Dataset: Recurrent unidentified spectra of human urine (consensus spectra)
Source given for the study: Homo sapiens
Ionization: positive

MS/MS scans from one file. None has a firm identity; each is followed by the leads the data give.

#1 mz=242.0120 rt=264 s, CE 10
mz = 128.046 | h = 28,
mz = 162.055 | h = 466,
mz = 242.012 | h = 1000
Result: Tentative composition C9H8NO5S+.
Peaks:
- m/z 162.055 C9H8NO2+ (loss of SO3)
- m/z 242.012 C9H8NO5S+ precursor

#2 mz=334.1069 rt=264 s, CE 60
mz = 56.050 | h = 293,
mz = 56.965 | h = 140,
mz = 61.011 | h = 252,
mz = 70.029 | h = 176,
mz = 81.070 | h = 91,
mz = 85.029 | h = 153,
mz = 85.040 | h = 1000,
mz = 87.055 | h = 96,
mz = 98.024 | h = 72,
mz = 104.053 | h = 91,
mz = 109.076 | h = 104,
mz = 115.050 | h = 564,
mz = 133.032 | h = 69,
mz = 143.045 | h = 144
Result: Tentative composition C12H20N3O6S+.
Peaks:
- m/z 56.050 C3H6N+
- m/z 61.011 C2H5S+
- m/z 70.029 C3H4NO+
- m/z 81.070 C6H9+
- m/z 85.029 C4H5O2+
- m/z 85.040 C3H5N2O+
- m/z 87.055 C3H7N2O+
- m/z 98.024 C4H4NO2+
- m/z 104.053 C4H10NS+
- m/z 109.076 C6H9N2+
- m/z 115.050 C4H7N2O2+
- m/z 133.032 C5H9O2S+
- m/z 143.045 C5H7N2O3+

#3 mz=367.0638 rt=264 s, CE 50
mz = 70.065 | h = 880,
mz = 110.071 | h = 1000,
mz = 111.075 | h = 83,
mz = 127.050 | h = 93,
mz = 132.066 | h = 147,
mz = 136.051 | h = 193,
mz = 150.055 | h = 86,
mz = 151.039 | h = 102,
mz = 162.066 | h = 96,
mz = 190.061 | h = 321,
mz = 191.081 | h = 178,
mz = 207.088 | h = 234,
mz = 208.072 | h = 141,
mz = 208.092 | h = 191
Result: Small ions: 162.066 C8H8N3O+, 150.055 C8H8NO2+, 132.066 C5H10NO3+, 127.050 C5H7N2O2+, 110.071 C5H8N3+, 70.065 C4H8N+. Tentative formulas, best first: C12H11N6O8+ (score 0.08, explains 88%).
